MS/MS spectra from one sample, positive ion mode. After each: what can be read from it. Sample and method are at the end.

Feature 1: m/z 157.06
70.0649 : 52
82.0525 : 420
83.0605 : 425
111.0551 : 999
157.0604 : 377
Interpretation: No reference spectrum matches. No formula scored well. Fragments with one fitting formula: 111.0551 C5H7N2O+, 83.0605 C4H7N2+, 70.0649 C4H8N+. Eluted at 592 s.

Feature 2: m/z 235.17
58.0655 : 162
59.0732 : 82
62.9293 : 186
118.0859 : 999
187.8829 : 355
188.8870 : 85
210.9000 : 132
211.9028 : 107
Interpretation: The ion at 118.0859 would be the monomer if this is a proton-bound dimer. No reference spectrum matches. No formula scored well. Fragments with one fitting formula: 58.0655 C3H8N+. Eluted at 593 s.

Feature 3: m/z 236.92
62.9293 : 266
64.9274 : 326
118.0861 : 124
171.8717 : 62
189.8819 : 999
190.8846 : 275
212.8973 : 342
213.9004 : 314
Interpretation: Reads as inorganic or metal-containing ion. Eluted at 594 s.

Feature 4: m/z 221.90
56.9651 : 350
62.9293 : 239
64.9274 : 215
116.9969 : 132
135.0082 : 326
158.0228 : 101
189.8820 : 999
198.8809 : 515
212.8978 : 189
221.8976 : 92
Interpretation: Reads as inorganic or metal-containing ion. Eluted at 594 s.

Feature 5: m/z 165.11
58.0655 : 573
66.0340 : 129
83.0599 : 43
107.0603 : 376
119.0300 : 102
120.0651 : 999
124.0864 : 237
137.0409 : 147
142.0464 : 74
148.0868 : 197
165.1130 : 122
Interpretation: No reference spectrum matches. No formula scored well. Fragments with one fitting formula: 120.0651 C4H10NO3+, 58.0655 C3H8N+. Eluted at 595 s.

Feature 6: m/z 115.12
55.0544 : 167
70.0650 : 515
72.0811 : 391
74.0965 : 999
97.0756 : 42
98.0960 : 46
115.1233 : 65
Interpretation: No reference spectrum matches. No formula scored well. Eluted at 595 s.

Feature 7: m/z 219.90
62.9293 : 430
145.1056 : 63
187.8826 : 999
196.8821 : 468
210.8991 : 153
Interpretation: Reads as inorganic or metal-containing ion. Eluted at 595 s.

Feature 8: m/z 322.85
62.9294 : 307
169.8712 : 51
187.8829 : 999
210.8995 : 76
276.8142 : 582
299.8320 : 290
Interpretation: Reads as inorganic or metal-containing ion. Eluted at 596 s.

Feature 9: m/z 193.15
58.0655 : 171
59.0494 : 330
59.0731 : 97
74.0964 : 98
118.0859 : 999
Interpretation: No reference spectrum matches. No formula scored well. Fragments with one fitting formula: 74.0964 C4H12N+, 58.0655 C3H8N+. Eluted at 596 s.

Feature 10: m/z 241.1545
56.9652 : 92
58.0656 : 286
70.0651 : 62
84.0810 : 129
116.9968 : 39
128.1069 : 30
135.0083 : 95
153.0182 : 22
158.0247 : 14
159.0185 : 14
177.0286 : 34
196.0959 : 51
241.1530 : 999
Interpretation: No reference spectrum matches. No formula scored well. Fragments with one fitting formula: 128.1069 C7H14NO+, 84.0810 C5H10N+, 70.0651 C4H8N+, 58.0656 C3H8N+. Commonly read as 84.0810 (lysine or pipecolate immonium), 70.0651 (proline immonium), though other structures fit. Eluted at 597 s.

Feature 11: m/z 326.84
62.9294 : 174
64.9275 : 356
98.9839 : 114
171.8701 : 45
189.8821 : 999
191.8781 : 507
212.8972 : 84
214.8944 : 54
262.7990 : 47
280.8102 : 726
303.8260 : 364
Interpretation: Reads as inorganic or metal-containing ion. Eluted at 597 s.

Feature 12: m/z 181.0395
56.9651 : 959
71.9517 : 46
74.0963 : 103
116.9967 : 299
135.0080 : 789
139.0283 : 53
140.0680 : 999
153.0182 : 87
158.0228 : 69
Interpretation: Probably not a sample metabolite as such: calcium adduct ion, CaC5H9N4O+. Eluted at 598 s.

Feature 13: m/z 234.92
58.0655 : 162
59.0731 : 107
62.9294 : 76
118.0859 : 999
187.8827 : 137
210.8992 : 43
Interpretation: Reads as inorganic or metal-containing ion. A better scan would help confirm this. Eluted at 598 s.

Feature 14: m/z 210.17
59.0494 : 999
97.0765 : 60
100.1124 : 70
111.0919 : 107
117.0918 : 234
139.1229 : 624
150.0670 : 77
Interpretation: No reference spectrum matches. No formula scored well. Fragments with one fitting formula: 139.1229 C8H15N2+, 111.0919 C6H11N2+, 97.0765 C5H9N2+. Eluted at 598 s.

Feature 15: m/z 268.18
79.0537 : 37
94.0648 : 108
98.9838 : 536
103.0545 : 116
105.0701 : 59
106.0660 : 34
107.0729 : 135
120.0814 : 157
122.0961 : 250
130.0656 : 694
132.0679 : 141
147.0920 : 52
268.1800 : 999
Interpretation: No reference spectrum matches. No formula scored well. Fragments with one fitting formula: 147.0920 C9H11N2+, 130.0656 C9H8N+, 122.0961 C8H12N+, 120.0814 C8H10N+, 105.0701 C8H9+, 103.0545 C8H7+, 94.0648 C6H8N+, 79.0537 C6H7+. Commonly read as 130.0656 (indole methylene), 120.0814 (phenylalanine immonium), though other structures fit. Eluted at 599 s.

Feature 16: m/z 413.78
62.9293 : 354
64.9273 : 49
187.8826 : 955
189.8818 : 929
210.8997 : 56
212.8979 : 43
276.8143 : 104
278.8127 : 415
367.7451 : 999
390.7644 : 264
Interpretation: Reads as inorganic or metal-containing ion. Eluted at 599 s.

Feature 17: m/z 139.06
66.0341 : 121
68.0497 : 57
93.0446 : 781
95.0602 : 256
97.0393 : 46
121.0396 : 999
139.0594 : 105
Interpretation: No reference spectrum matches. No formula scored well. Fragments with one fitting formula: 95.0602 C5H7N2+, 93.0446 C5H5N2+, 68.0497 C4H6N+, 66.0341 C4H4N+. Eluted at 600 s.

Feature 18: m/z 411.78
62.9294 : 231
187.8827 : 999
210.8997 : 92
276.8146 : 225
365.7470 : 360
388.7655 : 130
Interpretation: Reads as inorganic or metal-containing ion. Eluted at 600 s.

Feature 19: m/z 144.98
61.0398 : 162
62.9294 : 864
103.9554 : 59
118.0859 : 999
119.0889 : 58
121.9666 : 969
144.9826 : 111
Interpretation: Reads as inorganic or metal-containing ion. A better scan would help confirm this. Eluted at 600 s.

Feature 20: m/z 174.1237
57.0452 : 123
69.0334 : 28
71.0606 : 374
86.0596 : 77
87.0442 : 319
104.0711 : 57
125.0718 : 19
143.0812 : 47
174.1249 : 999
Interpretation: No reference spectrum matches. No formula scored well. Fragments with one fitting formula: 143.0812 C6H11N2O2+, 104.0711 C4H10NO2+, 87.0442 C4H7O2+, 86.0596 C4H8NO+, 71.0606 C3H7N2+, 69.0334 C4H5O+, 57.0452 C2H5N2+. Eluted at 601 s.

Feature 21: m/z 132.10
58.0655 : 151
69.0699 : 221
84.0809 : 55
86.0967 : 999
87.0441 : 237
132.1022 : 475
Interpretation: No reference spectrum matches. No formula scored well. Fragments with one fitting formula: 87.0441 C4H7O2+, 69.0699 C5H9+, 58.0655 C3H8N+. Eluted at 601 s.

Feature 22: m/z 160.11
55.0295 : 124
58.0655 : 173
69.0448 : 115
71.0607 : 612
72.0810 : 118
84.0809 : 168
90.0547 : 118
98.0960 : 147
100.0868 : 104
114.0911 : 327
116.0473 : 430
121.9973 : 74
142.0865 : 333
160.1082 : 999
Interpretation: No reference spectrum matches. No formula scored well. Fragments with one fitting formula: 98.0960 C6H12N+, 84.0809 C5H10N+, 72.0810 C4H10N+, 71.0607 C3H7N2+, 69.0448 C3H5N2+, 58.0655 C3H8N+, 55.0295 C2H3N2+. Commonly read as 84.0809 (lysine or pipecolate immonium), though other structures fit. Eluted at 602 s.

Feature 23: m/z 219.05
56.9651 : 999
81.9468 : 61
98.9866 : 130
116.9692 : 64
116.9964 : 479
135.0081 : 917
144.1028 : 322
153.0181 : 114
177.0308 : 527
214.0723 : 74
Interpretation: Probably not a sample metabolite as such: calcium adduct ion, CaC3H14N3O4Na+. Eluted at 602 s.

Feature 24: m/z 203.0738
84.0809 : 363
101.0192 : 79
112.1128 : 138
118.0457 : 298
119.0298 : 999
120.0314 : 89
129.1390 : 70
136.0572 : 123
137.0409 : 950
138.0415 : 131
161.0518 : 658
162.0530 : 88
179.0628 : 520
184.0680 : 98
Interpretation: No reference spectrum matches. No formula scored well. Eluted at 603 s.

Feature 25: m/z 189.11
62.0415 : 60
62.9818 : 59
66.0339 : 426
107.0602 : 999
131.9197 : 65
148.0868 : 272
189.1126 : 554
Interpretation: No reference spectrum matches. No formula scored well. Fragments with one fitting formula: 107.0602 C6H7N2+, 66.0339 C4H4N+. Eluted at 603 s.

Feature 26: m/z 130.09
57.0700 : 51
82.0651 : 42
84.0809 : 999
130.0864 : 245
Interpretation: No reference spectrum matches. No formula scored well. Eluted at 604 s.

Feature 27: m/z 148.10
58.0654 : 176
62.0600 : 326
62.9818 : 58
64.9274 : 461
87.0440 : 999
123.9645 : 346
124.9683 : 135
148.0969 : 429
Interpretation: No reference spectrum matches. No formula scored well. Eluted at 604 s.

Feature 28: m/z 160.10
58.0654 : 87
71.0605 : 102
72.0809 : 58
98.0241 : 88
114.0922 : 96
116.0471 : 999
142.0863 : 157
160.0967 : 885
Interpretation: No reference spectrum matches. No formula scored well. Eluted at 605 s.

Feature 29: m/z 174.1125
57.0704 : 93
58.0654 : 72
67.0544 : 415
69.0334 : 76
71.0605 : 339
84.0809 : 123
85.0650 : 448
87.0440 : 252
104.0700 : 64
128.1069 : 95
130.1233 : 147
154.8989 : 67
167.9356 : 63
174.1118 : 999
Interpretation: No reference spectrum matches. No formula scored well. Fragments with one fitting formula: 128.1069 C7H14NO+, 87.0440 C4H7O2+, 85.0650 C5H9O+, 84.0809 C5H10N+, 69.0334 C4H5O+, 67.0544 C5H7+, 58.0654 C3H8N+, 57.0704 C4H9+. Commonly read as 84.0809 (lysine or pipecolate immonium), though other structures fit. Eluted at 606 s.

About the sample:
Organism or sample type: Homo sapiens
MS platform: Q Exactive
Preparation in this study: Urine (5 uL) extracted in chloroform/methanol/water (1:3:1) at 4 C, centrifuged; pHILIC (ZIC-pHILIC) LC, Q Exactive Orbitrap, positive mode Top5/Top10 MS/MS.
Run details: extract: chloroform/methanol/water (1:3:1); clinical group: resistant hypertension patients; method: pHILIC, Q Exactive, positive mode MS/MS; smoking: NonSmoker; material: urine
Title: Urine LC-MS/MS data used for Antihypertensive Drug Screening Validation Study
